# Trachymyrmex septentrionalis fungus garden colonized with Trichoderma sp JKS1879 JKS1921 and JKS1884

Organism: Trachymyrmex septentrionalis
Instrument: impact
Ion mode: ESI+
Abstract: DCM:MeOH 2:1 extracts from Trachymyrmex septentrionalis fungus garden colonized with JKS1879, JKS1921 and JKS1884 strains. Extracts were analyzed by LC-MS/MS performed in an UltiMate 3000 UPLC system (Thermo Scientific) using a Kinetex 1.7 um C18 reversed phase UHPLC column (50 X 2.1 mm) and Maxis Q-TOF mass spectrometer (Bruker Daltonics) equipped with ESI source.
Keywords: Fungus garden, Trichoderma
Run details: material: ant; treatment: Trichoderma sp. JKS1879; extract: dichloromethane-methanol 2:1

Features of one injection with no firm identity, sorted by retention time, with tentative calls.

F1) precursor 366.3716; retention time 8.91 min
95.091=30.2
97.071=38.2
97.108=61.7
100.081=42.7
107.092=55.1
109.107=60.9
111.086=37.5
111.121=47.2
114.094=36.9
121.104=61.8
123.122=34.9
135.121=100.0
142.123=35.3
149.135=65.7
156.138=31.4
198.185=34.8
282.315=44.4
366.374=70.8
Tentative composition C24H48NO+. A better scan would help confirm this. Some main peaks are unassigned, so the spectrum may be mixed.

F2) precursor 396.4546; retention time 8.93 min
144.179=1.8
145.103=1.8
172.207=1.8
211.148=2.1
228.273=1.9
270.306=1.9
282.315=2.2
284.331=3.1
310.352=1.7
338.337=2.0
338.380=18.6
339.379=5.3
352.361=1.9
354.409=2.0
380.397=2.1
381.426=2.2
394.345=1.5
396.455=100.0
Precursor loses C3H6 to 354.409. Small ions: 172.207 C11H26N+, 145.103 C11H13+. Tentative formulas, best first: C27H58N+, score 0.41. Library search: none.

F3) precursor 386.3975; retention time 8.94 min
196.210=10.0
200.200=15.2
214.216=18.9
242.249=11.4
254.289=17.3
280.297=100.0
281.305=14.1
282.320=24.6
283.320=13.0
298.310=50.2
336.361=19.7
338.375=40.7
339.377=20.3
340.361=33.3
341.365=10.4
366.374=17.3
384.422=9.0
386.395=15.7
Tentative composition C24H52NO2+.

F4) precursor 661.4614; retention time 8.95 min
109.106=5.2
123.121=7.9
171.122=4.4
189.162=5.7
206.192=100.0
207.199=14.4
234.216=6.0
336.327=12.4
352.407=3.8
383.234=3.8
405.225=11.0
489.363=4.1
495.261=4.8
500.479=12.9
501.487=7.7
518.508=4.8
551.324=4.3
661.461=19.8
Tentative composition C37H66NaO8+. The call may need more than this one scan. Some main peaks are unassigned, so the spectrum may be mixed.

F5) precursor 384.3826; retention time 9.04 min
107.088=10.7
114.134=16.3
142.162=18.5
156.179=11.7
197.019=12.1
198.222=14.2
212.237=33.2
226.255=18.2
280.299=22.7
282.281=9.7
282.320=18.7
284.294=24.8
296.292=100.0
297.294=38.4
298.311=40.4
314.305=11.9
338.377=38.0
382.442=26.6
Tentative composition C24H50NO2+.

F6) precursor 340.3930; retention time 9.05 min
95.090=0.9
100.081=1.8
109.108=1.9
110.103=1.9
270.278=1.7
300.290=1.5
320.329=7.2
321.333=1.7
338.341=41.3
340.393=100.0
Tentative composition C23H50N+. A better scan would help confirm this.

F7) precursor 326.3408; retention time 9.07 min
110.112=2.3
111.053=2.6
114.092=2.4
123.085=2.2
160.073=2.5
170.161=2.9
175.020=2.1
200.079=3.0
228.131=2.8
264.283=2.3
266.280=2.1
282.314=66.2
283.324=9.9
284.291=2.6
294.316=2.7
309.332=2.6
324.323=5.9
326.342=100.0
Composition C21H44NO+; not identified further. A better scan would help confirm this.

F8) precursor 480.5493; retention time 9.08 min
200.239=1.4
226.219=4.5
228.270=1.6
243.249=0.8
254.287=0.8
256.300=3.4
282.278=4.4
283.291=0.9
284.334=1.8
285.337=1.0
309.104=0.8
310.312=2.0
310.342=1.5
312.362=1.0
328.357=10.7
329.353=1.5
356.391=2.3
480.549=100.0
Tentative composition C33H70N+.

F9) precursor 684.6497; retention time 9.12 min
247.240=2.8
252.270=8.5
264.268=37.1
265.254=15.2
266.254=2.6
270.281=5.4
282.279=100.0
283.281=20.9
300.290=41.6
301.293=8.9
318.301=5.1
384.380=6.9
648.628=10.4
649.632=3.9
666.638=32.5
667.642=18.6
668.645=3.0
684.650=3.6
Tentatively the lipid Cer 42:0;O4 (C42H85NO5, [M+H]+).
Peak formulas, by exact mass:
684.650 = C42H86NO5+ precursor
648.628 = C42H82NO3+
318.301 = C18H40NO3+
300.290 = C18H38NO2+
282.279 = C18H36NO+
270.281 = C17H36NO+
265.254 = C18H33O+
264.268 = C18H34N+
252.270 = C17H34N+

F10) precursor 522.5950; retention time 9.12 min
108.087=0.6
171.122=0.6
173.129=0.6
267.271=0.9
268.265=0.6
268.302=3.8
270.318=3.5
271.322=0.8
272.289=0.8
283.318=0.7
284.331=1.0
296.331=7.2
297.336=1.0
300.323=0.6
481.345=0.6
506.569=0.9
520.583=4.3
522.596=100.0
Composition C36H76N+; not identified further. A better scan would help confirm this.
Peak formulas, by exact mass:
522.596 = C36H76N+ precursor
506.569 = C35H72N+
296.331 = C20H42N+
284.331 = C19H42N+
270.318 = C18H40N+
268.302 = C18H38N+

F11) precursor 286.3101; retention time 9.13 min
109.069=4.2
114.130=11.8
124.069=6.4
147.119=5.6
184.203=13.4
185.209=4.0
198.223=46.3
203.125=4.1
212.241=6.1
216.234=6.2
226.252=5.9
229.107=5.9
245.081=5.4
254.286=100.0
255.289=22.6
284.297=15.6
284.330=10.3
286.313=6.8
Likely formula C18H39NO ([M+H]+, ion C18H40NO+). A better scan would help confirm this.
Peak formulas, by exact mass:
286.313 = C18H40NO+ precursor
254.286 = C17H36N+
216.234 = C13H30NO+
198.223 = C13H28N+

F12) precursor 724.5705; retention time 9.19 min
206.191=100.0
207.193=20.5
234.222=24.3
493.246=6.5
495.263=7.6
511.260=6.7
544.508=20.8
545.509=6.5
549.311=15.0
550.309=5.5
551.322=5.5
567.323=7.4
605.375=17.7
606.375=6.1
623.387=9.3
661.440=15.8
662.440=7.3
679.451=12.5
Tentatively the lipid HexCer 36:3;O2 (C42H77NO8, [M+H]+).
Peak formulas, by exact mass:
234.222 = C16H28N+
206.191 = C14H24N+

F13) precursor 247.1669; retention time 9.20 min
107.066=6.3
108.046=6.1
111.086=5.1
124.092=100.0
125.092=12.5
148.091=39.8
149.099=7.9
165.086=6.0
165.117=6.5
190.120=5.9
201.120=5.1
Tentative composition C12H19N6+. A better scan would help confirm this. Some main peaks are unassigned, so the spectrum may be mixed.

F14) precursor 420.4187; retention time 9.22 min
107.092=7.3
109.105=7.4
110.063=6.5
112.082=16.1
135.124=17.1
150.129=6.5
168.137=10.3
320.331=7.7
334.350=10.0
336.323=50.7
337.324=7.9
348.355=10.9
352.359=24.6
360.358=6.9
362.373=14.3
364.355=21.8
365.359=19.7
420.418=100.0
Precursor loses C5H8 to 352.359. Small ions: 150.129 C10H16N+. Formula: undetermined. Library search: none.

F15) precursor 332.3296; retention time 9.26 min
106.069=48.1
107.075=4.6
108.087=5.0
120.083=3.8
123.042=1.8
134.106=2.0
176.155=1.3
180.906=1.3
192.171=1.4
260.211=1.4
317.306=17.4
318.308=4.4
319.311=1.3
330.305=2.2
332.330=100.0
Tentative composition C23H42N+. A better scan would help confirm this.
